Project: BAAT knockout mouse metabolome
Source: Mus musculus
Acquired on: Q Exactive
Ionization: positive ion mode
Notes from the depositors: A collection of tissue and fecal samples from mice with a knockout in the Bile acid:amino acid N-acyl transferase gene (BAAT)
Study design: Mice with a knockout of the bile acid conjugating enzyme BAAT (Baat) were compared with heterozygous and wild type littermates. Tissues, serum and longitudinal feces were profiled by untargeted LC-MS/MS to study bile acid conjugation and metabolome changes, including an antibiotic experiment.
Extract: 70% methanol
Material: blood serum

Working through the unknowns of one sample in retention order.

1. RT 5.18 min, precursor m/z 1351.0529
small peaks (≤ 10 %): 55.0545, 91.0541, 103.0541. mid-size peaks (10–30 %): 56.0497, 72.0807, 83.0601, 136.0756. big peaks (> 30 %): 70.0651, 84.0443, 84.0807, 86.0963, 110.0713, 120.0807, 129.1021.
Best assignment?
Fragments with one fitting formula: 136.0756 C8H10NO+, 129.1021 C6H13N2O+, 120.0807 C8H10N+, 110.0713 C5H8N3+, 103.0541 C8H7+, 91.0541 C7H7+, 86.0963 C5H12N+, 84.0807 C5H10N+, 84.0443 C4H6NO+, 83.0601 C4H7N2+, 72.0807 C4H10N+, 70.0651 C4H8N+, 56.0497 C3H6N+, 55.0545 C4H7+.

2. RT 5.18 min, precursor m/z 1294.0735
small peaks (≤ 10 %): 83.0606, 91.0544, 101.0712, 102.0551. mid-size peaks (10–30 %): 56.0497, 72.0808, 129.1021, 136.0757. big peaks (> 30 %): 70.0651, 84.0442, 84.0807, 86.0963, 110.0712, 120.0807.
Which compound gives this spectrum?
Fragments with one fitting formula: 136.0757 C8H10NO+, 129.1021 C6H13N2O+, 120.0807 C8H10N+, 110.0712 C5H8N3+, 102.0551 C4H8NO2+, 101.0712 C4H9N2O+, 91.0544 C7H7+, 86.0963 C5H12N+, 84.0807 C5H10N+, 84.0442 C4H6NO+, 83.0606 C4H7N2+, 72.0808 C4H10N+, 70.0651 C4H8N+, 56.0497 C3H6N+.

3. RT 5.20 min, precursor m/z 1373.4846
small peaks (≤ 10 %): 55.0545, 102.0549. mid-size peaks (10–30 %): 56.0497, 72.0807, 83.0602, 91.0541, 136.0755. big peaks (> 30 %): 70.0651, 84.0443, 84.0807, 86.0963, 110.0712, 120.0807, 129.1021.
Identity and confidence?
Fragments with one fitting formula: 136.0755 C8H10NO+, 129.1021 C6H13N2O+, 120.0807 C8H10N+, 110.0712 C5H8N3+, 102.0549 C4H8NO2+, 91.0541 C7H7+, 86.0963 C5H12N+, 84.0807 C5H10N+, 84.0443 C4H6NO+, 83.0602 C4H7N2+, 72.0807 C4H10N+, 70.0651 C4H8N+, 56.0497 C3H6N+, 55.0545 C4H7+.

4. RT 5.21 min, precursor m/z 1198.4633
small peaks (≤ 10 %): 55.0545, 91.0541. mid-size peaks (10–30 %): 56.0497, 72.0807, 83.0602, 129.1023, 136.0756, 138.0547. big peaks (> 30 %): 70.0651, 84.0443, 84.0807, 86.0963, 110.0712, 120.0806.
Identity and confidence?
Fragments with one fitting formula: 138.0547 C7H8NO2+, 136.0756 C8H10NO+, 129.1023 C6H13N2O+, 120.0806 C8H10N+, 110.0712 C5H8N3+, 91.0541 C7H7+, 86.0963 C5H12N+, 84.0807 C5H10N+, 84.0443 C4H6NO+, 83.0602 C4H7N2+, 72.0807 C4H10N+, 70.0651 C4H8N+, 56.0497 C3H6N+, 55.0545 C4H7+.

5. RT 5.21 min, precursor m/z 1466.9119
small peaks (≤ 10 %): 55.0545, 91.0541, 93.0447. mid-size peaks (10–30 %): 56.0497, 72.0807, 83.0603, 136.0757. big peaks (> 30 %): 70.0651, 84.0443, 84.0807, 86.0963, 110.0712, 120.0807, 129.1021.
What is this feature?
Fragments with one fitting formula: 136.0757 C8H10NO+, 129.1021 C6H13N2O+, 120.0807 C8H10N+, 110.0712 C5H8N3+, 93.0447 C5H5N2+, 91.0541 C7H7+, 86.0963 C5H12N+, 84.0807 C5H10N+, 84.0443 C4H6NO+, 83.0603 C4H7N2+, 72.0807 C4H10N+, 70.0651 C4H8N+, 56.0497 C3H6N+, 55.0545 C4H7+.

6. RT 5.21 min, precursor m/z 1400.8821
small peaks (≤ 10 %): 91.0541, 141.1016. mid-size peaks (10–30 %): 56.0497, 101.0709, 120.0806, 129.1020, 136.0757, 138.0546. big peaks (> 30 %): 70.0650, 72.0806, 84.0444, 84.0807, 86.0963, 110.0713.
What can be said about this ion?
Fragments with one fitting formula: 138.0546 C7H8NO2+, 136.0757 C8H10NO+, 129.1020 C6H13N2O+, 120.0806 C8H10N+, 110.0713 C5H8N3+, 101.0709 C4H9N2O+, 91.0541 C7H7+, 86.0963 C5H12N+, 84.0807 C5H10N+, 84.0444 C4H6NO+, 72.0806 C4H10N+, 70.0650 C4H8N+, 56.0497 C3H6N+.

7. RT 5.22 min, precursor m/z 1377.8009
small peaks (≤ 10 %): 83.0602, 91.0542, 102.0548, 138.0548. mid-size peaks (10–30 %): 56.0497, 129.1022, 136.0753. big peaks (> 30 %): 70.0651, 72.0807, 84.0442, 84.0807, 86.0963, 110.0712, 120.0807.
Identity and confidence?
Fragments with one fitting formula: 138.0548 C7H8NO2+, 136.0753 C8H10NO+, 129.1022 C6H13N2O+, 120.0807 C8H10N+, 110.0712 C5H8N3+, 102.0548 C4H8NO2+, 91.0542 C7H7+, 86.0963 C5H12N+, 84.0807 C5H10N+, 84.0442 C4H6NO+, 83.0602 C4H7N2+, 72.0807 C4H10N+, 70.0651 C4H8N+, 56.0497 C3H6N+.

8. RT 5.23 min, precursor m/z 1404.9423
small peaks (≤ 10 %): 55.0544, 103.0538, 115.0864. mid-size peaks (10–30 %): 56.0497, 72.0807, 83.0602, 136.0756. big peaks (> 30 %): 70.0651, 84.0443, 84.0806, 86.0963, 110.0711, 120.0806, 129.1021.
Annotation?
Fragments with one fitting formula: 136.0756 C8H10NO+, 129.1021 C6H13N2O+, 120.0806 C8H10N+, 115.0864 C5H11N2O+, 110.0711 C5H8N3+, 103.0538 C8H7+, 86.0963 C5H12N+, 84.0806 C5H10N+, 84.0443 C4H6NO+, 83.0602 C4H7N2+, 72.0807 C4H10N+, 70.0651 C4H8N+, 56.0497 C3H6N+, 55.0544 C4H7+.
